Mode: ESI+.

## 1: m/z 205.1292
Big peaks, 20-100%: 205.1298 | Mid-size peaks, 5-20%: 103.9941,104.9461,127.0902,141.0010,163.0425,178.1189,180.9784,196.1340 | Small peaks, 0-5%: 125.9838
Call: Composition C10H18N2NaO+; not identified further. This scan alone may not settle the call. Eluted at 2.5 min.

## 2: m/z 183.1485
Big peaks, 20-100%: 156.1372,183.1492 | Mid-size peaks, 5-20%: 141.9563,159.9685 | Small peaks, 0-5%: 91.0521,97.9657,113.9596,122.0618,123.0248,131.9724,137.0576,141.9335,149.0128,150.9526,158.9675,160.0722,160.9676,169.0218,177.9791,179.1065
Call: Ion C10H19N2O+, likely [M+H]+ of C10H18N2O; structure open. This scan alone may not settle the call. Eluted at 2.5 min.
Assigned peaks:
- m/z 156.1372 C9H18NO+ loss of HCN
- m/z 183.1492 C10H19N2O+ precursor

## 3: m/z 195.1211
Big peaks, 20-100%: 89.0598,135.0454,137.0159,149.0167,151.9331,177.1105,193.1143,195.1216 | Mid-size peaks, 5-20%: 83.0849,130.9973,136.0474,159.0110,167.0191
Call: Neutral losses: H2O to 177.1105. Eluted at 2.6 min.

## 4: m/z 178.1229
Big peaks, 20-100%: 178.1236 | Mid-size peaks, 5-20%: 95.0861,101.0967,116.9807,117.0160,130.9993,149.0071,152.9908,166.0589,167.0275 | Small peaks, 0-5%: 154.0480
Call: Ion formula probably C11H16NO+. This scan alone may not settle the call. Eluted at 2.6 min.

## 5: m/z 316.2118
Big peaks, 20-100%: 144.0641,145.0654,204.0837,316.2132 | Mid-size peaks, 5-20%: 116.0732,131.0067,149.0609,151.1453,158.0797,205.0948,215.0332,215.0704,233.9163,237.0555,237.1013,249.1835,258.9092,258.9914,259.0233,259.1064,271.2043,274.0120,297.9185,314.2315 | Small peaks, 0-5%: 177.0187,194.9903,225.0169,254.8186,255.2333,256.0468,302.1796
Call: Ion C16H30NO5+, likely [M+H]+ of C16H29NO5; structure open. Eluted at 2.7 min.

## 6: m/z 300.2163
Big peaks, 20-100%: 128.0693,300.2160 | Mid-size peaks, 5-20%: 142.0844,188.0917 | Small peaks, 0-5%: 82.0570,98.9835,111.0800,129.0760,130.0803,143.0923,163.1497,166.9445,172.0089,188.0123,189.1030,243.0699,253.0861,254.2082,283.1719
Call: Ion C16H30NO4+, likely [M+H]+ of C16H29NO4; structure open. This scan alone may not settle the call. Eluted at 2.7 min.
Assigned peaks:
- m/z 128.0693 C6H10NO2+
- m/z 188.0917 C8H14NO4+
- m/z 300.2160 C16H30NO4+ precursor

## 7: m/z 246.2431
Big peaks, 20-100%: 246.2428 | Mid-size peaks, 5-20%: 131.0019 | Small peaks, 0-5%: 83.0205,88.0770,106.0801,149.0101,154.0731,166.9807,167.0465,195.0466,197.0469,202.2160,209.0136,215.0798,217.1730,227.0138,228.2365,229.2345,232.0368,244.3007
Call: Ion formula probably C14H32NO2+. Eluted at 2.7 min.

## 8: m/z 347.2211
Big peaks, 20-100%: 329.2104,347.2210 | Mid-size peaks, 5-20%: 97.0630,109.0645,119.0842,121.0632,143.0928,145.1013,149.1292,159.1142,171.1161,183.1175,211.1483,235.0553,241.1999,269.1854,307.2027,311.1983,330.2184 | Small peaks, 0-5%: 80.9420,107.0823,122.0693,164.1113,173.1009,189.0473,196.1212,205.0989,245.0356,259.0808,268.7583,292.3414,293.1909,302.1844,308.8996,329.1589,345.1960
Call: Ion C21H31O4+, likely [M+H]+ of C21H30O4; structure open. Eluted at 2.8 min.

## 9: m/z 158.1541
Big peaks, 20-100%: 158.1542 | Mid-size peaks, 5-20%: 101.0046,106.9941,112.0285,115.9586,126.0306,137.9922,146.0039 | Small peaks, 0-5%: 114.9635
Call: Ion formula probably C9H20NO+. Eluted at 3.0 min.

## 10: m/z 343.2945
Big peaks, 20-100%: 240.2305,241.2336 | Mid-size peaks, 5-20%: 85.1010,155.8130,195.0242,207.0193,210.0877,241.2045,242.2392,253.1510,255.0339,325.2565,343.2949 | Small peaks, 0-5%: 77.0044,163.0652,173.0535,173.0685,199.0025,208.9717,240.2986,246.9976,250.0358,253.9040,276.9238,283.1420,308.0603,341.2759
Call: Ion formula probably C19H39N2O3+. Likely class: Carboxylic acids and derivatives. Eluted at 3.1 min.
Assigned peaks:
- m/z 85.1010 C6H13+
- m/z 240.2305 C15H30NO+
- m/z 343.2949 C19H39N2O3+ precursor

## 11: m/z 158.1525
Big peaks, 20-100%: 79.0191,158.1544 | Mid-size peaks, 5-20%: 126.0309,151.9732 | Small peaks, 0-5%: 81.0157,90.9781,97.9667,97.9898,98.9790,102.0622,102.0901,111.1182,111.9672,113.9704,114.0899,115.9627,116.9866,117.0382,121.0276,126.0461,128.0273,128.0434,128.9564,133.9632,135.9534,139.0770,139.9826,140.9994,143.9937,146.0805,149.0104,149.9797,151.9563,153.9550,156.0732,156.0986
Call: Ion formula probably C9H20NO+. This scan alone may not settle the call. Eluted at 3.1 min.

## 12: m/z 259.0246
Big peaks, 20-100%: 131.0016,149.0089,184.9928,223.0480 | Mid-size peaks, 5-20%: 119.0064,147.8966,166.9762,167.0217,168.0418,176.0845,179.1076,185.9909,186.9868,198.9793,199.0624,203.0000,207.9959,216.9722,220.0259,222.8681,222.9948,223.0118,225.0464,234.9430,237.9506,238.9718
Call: Likely iron adduct ion: FeC9H15O5+. Eluted at 3.2 min.

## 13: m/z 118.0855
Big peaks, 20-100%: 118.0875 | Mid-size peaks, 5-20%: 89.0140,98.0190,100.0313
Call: Ion formula probably C5H12NO2+. Eluted at 3.3 min.

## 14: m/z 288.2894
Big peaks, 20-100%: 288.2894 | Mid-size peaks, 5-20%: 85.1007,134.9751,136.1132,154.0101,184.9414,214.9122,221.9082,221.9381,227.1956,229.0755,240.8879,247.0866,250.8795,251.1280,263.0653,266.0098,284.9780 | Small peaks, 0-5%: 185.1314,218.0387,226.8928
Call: Ion formula probably C17H38NO2+. This scan alone may not settle the call. Eluted at 3.3 min.

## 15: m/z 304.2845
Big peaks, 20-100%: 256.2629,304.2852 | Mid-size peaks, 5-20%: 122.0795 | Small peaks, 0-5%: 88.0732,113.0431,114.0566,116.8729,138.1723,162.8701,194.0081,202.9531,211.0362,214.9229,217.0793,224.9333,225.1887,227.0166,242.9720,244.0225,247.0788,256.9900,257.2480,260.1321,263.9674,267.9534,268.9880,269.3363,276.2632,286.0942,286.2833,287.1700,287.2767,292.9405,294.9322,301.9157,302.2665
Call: Ion formula probably C17H38NO3+. Eluted at 3.4 min.
Assigned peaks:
- m/z 256.2629 C16H34NO+ loss of CH4O2
- m/z 257.2480 C16H33O2+ loss of CH5NO
- m/z 304.2852 C17H38NO3+ precursor

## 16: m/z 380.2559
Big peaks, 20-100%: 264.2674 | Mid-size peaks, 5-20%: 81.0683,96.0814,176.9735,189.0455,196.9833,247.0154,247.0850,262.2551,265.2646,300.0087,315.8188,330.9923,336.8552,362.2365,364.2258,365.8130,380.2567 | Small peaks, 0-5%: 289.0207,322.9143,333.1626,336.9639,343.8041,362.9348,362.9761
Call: Composition C18H39NO5P+; not identified further. Eluted at 3.6 min.

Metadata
Source: Mus musculus
Instrument: maXis
Study: CalTech murine model autism study
Repository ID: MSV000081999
